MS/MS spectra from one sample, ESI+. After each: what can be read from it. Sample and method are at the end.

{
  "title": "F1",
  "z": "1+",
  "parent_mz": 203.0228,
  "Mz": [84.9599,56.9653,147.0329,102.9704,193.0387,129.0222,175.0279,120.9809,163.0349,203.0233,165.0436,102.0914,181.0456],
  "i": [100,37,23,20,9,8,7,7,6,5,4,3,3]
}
Probably not a sample metabolite as such: calcium adduct ion, CaC6H11O5+. Estimated probability 0.87. RT = 43 s

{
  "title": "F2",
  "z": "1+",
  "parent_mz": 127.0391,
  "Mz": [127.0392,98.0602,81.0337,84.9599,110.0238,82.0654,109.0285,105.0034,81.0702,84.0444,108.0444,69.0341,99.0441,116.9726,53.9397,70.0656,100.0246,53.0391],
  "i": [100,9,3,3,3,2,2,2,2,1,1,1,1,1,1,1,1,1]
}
Composition C6H7O3+; not identified further. RT = 44 s

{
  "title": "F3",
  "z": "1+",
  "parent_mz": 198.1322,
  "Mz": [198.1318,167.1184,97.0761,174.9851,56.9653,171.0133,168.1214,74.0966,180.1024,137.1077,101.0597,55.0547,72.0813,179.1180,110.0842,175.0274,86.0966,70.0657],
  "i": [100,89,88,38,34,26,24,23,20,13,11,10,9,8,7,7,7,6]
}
Tentative composition C10H17N2O2+. What was isolated is the M+1 isotope of that ion. Estimated probability 0.72. RT = 44 s

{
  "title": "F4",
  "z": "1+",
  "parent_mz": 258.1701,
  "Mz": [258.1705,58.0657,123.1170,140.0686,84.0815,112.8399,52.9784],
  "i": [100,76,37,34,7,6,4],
  "assignment": ["precursor","C3H8N+","C9H15+ (loss of C4H9NO4)","","C5H10N+ (loss of C8H14O4)","",""]
}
Likely formula C13H23NO4 ([M+H]+, ion C13H24NO4+). Estimated probability 0.88. RT = 47 s.
Structure candidates for C13H23NO4 [M+H]+, most likely first: 4-oxo-4-(2,2,6,6-tetramethylpiperidin-4-yl)oxybutanoic acid, CC1(C)CC(OC(=O)CCC(=O)O)CC(C)(C)N1 (36%) | COC(=O)CC(=O)OC1CC(C)(C)NC(C)(C)C1 (8%) | none of these (56%)

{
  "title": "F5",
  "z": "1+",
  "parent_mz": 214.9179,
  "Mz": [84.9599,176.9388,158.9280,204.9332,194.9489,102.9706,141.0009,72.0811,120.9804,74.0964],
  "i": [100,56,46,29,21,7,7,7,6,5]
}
Reads as inorganic or metal-containing ion. Estimated probability 0.80. RT = 47 s

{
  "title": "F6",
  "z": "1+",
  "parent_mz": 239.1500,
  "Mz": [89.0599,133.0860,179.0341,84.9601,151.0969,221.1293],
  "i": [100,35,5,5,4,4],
  "assignment": ["C4H9O2+ (loss of C6H14O4)","C6H13O3+ (loss of C4H10O3)","","","C6H15O4+ (loss of C4H8O2)",""]
}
[M+H]+ of C10H22O6; best candidate, uncertain: pentaethylene glycol, OCCOCCOCCOCCOCCO. Class: Organooxygen compounds. Estimated probability 0.61. RT = 48 s.
Structure candidates for C10H22O6 [M+H]+, most likely first: pentaethylene glycol, OCCOCCOCCOCCOCCO (61%) | none of these (39%)

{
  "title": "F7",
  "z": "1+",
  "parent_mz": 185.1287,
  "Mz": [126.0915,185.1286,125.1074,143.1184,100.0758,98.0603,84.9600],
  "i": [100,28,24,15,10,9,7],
  "assignment": ["C7H12NO+ (loss of C2H5NO)","precursor","C7H13N2+ (loss of C2H4O2)","C7H15N2O+ (loss of C2H2O)","C5H10NO+ (loss of C4H7NO)","C5H8NO+ (loss of C4H9NO)",""]
}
Likely formula C9H16N2O2 ([M+H]+, ion C9H17N2O2+). Estimated probability 0.86. RT = 48 s.
Structure candidates for C9H16N2O2 [M+H]+, most likely first: N-[3-(2-oxopyrrolidin-1-yl)propyl]acetamide, CC(=O)NCCCN1CCCC1=O (44%) | none of these (56%)

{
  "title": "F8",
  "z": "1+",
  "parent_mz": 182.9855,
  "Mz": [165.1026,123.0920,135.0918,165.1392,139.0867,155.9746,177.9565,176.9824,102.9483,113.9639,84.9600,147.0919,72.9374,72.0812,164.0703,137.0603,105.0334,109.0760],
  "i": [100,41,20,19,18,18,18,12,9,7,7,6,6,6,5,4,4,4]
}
Reads as inorganic or metal-containing ion. This scan alone may not settle the call. Estimated probability 0.78. RT = 49 s

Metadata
Organism or sample type: Homo sapiens
Acquired on: Q Exactive
Time: waking
Extract: 80% methanol
Material: saliva
Title: SEED - Saliva Dataset
